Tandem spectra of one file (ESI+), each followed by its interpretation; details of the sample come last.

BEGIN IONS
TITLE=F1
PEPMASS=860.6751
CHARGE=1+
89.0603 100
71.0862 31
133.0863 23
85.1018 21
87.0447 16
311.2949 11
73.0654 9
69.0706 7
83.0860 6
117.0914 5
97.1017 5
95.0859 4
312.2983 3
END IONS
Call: By mass alone: 89.0603 C4H9O2+, 87.0447 C4H7O2+, 85.1018 C6H13+, 83.0860 C6H11+, 73.0654 C4H9O+, 71.0862 C5H11+, 69.0706 C5H9+. No confident formula. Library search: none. Eluted at 525 s.

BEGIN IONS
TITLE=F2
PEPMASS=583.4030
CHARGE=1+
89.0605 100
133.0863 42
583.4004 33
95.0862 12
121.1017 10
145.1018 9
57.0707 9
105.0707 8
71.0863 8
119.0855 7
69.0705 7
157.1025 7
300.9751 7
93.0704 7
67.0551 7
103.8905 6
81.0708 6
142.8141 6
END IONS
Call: By mass alone: 145.1018 C11H13+, 119.0855 C9H11+, 105.0707 C8H9+, 95.0862 C7H11+, 93.0704 C7H9+, 89.0605 C4H9O2+, 81.0708 C6H9+, 71.0863 C5H11+, 69.0705 C5H9+, 67.0551 C5H7+, 57.0707 C4H9+. No confident formula. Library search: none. Eluted at 526 s.

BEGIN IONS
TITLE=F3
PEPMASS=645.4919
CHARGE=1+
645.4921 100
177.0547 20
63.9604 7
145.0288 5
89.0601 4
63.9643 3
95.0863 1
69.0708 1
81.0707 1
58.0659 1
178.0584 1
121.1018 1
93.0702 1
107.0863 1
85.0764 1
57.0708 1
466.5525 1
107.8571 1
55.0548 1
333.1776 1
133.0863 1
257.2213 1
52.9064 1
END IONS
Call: By mass alone: 95.0863 C7H11+, 89.0601 C4H9O2+, 69.0708 C5H9+. No confident formula. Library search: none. Eluted at 529 s.

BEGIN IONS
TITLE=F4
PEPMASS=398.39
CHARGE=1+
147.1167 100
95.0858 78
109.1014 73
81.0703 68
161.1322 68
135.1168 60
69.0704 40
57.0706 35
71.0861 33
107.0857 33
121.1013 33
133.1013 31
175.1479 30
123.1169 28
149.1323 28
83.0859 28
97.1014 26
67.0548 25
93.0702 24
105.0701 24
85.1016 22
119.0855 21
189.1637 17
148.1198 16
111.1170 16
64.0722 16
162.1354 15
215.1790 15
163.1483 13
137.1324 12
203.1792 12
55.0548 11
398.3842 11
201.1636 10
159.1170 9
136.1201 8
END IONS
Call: By mass alone: 163.1483 C12H19+, 161.1322 C12H17+, 159.1170 C12H15+, 149.1323 C11H17+, 137.1324 C10H17+, 119.0855 C9H11+, 111.1170 C8H15+, 109.1014 C8H13+, 107.0857 C8H11+, 105.0701 C8H9+, 97.1014 C7H13+, 95.0858 C7H11+, 93.0702 C7H9+, 85.1016 C6H13+, 83.0859 C6H11+, 81.0703 C6H9+, 71.0861 C5H11+, 69.0704 C5H9+, 67.0548 C5H7+, 57.0706 C4H9+, 55.0548 C4H7+. No confident formula. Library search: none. Eluted at 530 s.

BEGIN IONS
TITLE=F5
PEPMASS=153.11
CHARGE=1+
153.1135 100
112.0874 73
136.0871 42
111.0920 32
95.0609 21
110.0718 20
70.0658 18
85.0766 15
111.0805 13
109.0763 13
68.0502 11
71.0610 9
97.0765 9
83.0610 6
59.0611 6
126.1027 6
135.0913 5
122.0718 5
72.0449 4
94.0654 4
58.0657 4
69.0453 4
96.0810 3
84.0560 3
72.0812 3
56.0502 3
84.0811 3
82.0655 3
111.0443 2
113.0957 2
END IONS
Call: By mass alone: 85.0766 C4H9N2+, 71.0610 C3H7N2+, 70.0658 C4H8N+, 59.0611 C2H7N2+, 58.0657 C3H8N+. No confident formula. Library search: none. Eluted at 530 s.

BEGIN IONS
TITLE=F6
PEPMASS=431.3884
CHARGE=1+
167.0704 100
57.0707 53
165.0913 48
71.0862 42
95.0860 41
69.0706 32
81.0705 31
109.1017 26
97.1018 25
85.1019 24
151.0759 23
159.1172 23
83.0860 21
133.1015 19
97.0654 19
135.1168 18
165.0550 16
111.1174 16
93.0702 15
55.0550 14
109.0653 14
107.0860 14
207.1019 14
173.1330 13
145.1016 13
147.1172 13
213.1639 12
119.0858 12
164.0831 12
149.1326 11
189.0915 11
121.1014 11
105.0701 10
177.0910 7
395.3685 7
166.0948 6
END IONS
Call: By mass alone: 173.1330 C13H17+, 159.1172 C12H15+, 149.1326 C11H17+, 145.1016 C11H13+, 119.0858 C9H11+, 111.1174 C8H15+, 109.1017 C8H13+, 109.0653 C7H9O+, 107.0860 C8H11+, 105.0701 C8H9+, 97.1018 C7H13+, 97.0654 C6H9O+, 95.0860 C7H11+, 93.0702 C7H9+, 85.1019 C6H13+, 83.0860 C6H11+, 81.0705 C6H9+, 71.0862 C5H11+, 69.0706 C5H9+, 57.0707 C4H9+, 55.0550 C4H7+. No confident formula. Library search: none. Eluted at 531 s.

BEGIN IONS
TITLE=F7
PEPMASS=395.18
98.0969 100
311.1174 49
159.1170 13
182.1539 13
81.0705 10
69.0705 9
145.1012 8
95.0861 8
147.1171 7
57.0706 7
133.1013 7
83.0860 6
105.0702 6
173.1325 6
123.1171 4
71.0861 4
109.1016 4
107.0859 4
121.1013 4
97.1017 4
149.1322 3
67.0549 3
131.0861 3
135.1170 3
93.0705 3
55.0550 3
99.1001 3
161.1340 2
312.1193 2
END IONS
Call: By mass alone: 173.1325 C13H17+, 159.1170 C12H15+, 145.1012 C11H13+, 105.0702 C8H9+, 98.0969 C6H12N+, 95.0861 C7H11+, 83.0860 C6H11+, 81.0705 C6H9+, 69.0705 C5H9+, 57.0706 C4H9+. No confident formula. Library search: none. Eluted at 531 s.

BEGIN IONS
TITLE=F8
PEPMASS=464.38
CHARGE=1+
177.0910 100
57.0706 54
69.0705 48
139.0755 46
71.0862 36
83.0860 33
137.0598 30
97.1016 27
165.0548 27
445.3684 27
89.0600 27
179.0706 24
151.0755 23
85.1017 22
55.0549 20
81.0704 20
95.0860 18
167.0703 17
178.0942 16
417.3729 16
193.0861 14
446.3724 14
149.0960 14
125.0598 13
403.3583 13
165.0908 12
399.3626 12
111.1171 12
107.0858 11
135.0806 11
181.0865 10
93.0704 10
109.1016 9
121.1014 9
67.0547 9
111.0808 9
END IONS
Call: Tentative composition C29H51O4+. The selected precursor is its M+1 isotope peak. Eluted at 533 s.

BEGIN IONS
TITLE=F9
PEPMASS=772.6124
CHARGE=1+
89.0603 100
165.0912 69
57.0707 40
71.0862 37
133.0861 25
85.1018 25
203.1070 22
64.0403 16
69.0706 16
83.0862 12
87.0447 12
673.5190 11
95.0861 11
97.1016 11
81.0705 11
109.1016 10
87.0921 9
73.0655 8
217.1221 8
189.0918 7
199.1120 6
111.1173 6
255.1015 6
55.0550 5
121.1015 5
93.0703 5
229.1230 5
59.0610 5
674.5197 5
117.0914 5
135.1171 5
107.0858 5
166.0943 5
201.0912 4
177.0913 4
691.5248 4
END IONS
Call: By mass alone: 111.1173 C8H15+, 109.1016 C8H13+, 97.1016 C7H13+, 95.0861 C7H11+, 93.0703 C7H9+, 89.0603 C4H9O2+, 87.0921 C4H11N2+, 87.0447 C4H7O2+, 85.1018 C6H13+, 83.0862 C6H11+, 81.0705 C6H9+, 73.0655 C4H9O+, 71.0862 C5H11+, 69.0706 C5H9+, 57.0707 C4H9+, 55.0550 C4H7+. No confident formula. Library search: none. Eluted at 533 s.

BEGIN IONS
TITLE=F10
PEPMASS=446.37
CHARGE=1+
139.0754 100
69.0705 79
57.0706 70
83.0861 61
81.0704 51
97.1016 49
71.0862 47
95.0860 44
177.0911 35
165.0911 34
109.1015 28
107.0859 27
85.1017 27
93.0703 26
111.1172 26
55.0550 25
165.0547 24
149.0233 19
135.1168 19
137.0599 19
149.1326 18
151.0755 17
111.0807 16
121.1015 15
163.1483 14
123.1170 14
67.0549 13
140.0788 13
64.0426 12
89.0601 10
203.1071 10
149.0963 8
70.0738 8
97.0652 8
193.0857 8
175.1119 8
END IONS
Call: By mass alone: 163.1483 C12H19+, 149.1326 C11H17+, 149.0963 C10H13O+, 111.1172 C8H15+, 111.0807 C7H11O+, 109.1015 C8H13+, 107.0859 C8H11+, 97.1016 C7H13+, 97.0652 C6H9O+, 95.0860 C7H11+, 93.0703 C7H9+, 89.0601 C4H9O2+, 85.1017 C6H13+, 83.0861 C6H11+, 81.0704 C6H9+, 71.0862 C5H11+, 69.0705 C5H9+, 67.0549 C5H7+, 57.0706 C4H9+, 55.0550 C4H7+. No confident formula. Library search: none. Eluted at 534 s.

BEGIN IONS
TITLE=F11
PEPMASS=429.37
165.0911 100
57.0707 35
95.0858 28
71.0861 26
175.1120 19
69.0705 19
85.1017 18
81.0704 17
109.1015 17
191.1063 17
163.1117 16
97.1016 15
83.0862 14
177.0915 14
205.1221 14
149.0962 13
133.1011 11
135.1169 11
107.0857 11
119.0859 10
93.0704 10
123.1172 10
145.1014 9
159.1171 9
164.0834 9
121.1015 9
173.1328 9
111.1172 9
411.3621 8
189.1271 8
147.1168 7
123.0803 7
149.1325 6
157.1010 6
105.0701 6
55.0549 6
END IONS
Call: By mass alone: 173.1328 C13H17+, 159.1171 C12H15+, 157.1010 C12H13+, 149.1325 C11H17+, 145.1014 C11H13+, 119.0859 C9H11+, 111.1172 C8H15+, 109.1015 C8H13+, 107.0857 C8H11+, 105.0701 C8H9+, 97.1016 C7H13+, 95.0858 C7H11+, 93.0704 C7H9+, 85.1017 C6H13+, 83.0862 C6H11+, 81.0704 C6H9+, 71.0861 C5H11+, 69.0705 C5H9+, 57.0707 C4H9+, 55.0549 C4H7+. No confident formula. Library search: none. Eluted at 534 s.

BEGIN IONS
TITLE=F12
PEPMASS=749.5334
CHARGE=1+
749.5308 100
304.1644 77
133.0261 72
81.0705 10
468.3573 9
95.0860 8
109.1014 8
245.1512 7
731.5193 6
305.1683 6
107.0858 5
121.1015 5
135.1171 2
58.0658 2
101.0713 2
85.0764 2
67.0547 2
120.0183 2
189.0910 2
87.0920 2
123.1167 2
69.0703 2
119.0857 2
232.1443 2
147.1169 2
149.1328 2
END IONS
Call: By mass alone: 109.1014 C8H13+, 107.0858 C8H11+, 95.0860 C7H11+, 81.0705 C6H9+. No confident formula. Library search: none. Eluted at 534 s.

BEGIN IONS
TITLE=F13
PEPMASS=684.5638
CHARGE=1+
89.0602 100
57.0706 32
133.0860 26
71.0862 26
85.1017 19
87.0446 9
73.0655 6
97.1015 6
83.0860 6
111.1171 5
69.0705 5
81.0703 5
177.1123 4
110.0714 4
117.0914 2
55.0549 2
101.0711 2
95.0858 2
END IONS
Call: By mass alone: 97.1015 C7H13+, 89.0602 C4H9O2+, 87.0446 C4H7O2+, 85.1017 C6H13+, 83.0860 C6H11+, 73.0655 C4H9O+, 71.0862 C5H11+, 57.0706 C4H9+. No confident formula. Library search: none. Eluted at 534 s.

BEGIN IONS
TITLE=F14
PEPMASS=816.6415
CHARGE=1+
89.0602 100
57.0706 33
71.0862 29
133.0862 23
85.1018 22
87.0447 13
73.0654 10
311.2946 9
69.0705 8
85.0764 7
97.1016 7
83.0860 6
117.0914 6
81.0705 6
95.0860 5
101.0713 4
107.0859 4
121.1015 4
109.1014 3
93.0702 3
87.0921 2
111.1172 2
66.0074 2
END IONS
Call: By mass alone: 117.0914 C6H13O2+, 97.1016 C7H13+, 89.0602 C4H9O2+, 87.0447 C4H7O2+, 85.1018 C6H13+, 85.0764 C4H9N2+, 83.0860 C6H11+, 81.0705 C6H9+, 73.0654 C4H9O+, 71.0862 C5H11+, 69.0705 C5H9+, 57.0706 C4H9+. No confident formula. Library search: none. Eluted at 535 s.

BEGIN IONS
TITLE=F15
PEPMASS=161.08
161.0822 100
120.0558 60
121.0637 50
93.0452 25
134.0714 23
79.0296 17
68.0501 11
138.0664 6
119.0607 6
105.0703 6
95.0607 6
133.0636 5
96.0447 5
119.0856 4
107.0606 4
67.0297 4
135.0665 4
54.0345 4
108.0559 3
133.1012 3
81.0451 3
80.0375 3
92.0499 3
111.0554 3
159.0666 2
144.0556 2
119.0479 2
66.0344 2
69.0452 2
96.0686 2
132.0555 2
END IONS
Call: By mass alone: 108.0559 C5H6N3+, 107.0606 C6H7N2+, 96.0447 C5H6NO+, 95.0607 C5H7N2+, 93.0452 C5H5N2+, 81.0451 C4H5N2+, 79.0296 C4H3N2+, 68.0501 C4H6N+, 67.0297 C3H3N2+, 54.0345 C3H4N+. No confident formula. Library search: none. Eluted at 537 s.

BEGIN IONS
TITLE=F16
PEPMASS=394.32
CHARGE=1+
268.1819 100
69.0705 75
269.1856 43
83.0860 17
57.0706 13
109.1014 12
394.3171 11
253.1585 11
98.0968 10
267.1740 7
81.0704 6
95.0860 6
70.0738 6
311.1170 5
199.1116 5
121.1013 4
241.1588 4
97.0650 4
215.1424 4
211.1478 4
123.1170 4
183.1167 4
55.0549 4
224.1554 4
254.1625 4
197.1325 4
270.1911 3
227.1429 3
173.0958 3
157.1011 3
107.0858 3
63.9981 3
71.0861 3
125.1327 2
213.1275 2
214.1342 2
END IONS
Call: By mass alone: 109.1014 C8H13+, 98.0968 C6H12N+, 95.0860 C7H11+, 83.0860 C6H11+, 81.0704 C6H9+, 69.0705 C5H9+, 57.0706 C4H9+. No confident formula. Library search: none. Eluted at 537 s.

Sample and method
Sample origin: Euphorbiaceae
Acquired on: Q-Exactive Plus
Preparation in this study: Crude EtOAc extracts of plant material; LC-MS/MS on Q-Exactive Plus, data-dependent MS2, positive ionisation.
Setting: New Caledonia
Extract: ethyl acetate
Material: plant crude extract
Method: Q-Exactive Plus, ddMS2, positive mode
Project: New Caledonian Euphorbiaceae part2
